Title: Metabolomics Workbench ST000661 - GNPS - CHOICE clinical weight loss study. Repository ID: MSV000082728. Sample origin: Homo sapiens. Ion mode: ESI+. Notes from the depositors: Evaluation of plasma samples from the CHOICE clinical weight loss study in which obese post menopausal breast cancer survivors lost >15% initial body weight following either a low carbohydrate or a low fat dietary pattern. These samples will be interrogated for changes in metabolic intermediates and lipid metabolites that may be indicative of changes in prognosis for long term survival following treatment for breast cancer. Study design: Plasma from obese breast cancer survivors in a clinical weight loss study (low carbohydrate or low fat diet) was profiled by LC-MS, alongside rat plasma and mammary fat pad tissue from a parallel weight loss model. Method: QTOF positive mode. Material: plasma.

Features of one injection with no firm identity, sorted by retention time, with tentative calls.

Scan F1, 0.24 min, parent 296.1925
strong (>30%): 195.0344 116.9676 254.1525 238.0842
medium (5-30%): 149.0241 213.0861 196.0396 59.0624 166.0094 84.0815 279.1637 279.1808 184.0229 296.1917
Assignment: By mass alone: 84.0815 C5H10N+.

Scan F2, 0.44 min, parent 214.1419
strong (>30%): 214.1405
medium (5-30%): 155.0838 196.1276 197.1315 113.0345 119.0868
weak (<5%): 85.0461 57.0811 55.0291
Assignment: Unknown.

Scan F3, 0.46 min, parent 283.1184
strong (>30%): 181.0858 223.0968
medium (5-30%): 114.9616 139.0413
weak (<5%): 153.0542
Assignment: Formula candidates: C14H19O6+ 0.21. Losses from the precursor: C2H4O2 to 223.0968.

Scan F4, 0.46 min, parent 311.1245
strong (>30%): 209.1169 [C12H17O3+] 251.1278
medium (5-30%): 293.2097 237.1134 [C13H17O4+ loss of CH2N2O2] 293.1707 250.9878 153.0563 232.9826
weak (<5%): 135.0460 57.0758
Assignment: Tentative composition C14H19N2O6+. The call may need more than this one scan. Confidence 0.72.
Chance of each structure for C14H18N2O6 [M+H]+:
  Glutamyltyrosine, NC(CCC(=O)NC(Cc1ccc(O)cc1)C(=O)O)C(=O)O, p=9%
  NC(=O)CCC(NC(Cc1ccc(O)cc1)C(=O)O)C(=O)O, p=5%
  other, p=86%

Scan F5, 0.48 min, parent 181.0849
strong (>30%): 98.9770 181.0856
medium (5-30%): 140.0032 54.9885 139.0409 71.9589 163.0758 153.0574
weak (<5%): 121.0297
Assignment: Tentative composition C10H13O3+. May be an in-source fragment. Much of the strong signal is not assigned to this ion.

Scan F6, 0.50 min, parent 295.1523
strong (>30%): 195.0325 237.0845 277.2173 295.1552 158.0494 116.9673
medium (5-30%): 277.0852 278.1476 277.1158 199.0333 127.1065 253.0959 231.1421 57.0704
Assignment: Tentative composition C16H23O5+. The call may need more than this one scan. Much of the strong signal is not assigned to this ion.

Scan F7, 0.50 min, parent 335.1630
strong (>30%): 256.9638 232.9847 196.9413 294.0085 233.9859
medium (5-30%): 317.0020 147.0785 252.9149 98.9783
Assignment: Tentative composition C22H23O3+. Another ion of the same compound would help confirm this.

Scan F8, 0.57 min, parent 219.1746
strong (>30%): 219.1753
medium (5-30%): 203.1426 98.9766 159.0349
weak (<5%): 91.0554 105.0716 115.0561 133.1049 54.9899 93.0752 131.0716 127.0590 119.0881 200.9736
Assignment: Tentative composition C15H23O+. The call may need more than this one scan.

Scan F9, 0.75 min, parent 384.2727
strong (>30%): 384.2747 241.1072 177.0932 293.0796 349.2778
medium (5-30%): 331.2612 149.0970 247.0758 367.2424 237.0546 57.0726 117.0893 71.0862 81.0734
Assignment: By mass alone: 149.0970 C10H13O+, 71.0862 C5H11+.

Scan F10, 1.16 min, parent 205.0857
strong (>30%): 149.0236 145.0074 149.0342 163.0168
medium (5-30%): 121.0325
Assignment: The ion is C12H13O3+. Much of the strong signal is not assigned to this ion.

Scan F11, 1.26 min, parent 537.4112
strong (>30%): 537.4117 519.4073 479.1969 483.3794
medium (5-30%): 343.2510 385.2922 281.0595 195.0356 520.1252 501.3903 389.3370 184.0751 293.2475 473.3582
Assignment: Losses from the precursor: 2 H2O to 501.3903, 3 H2O to 483.3794.

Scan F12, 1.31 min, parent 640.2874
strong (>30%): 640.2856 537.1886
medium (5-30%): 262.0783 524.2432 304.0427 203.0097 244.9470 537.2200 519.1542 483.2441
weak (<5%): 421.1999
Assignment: Formula candidates: C31H47NO11P+ 0.10.

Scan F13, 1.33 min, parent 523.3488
strong (>30%): 523.3480 [C25H52N2O7P+ precursor] 184.0732 [C5H15NO4P+]
medium (5-30%): 520.3397 186.0783 505.3330 104.1076 [C5H14NO+] 185.0770 125.0007 [C2H6O4P+]
weak (<5%): 502.3289 166.0601 337.2769 187.0834 521.6979 505.3553
Assignment: A weak lead: LPC 17:2, C25H48NO7P, [M+NH4]+. Confidence 0.64.

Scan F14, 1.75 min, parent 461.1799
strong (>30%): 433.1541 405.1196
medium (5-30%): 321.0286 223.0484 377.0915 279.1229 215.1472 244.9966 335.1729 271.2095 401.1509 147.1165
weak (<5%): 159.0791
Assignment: Losses from the precursor: C4H8 to 405.1196. By mass alone: 147.1165 C11H15+.

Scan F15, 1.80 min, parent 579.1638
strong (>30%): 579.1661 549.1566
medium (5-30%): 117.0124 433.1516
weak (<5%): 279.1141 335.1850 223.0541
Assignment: Formula candidates: C26H31N2O11S+ 0.11. Losses from the precursor: CH2O to 549.1566.
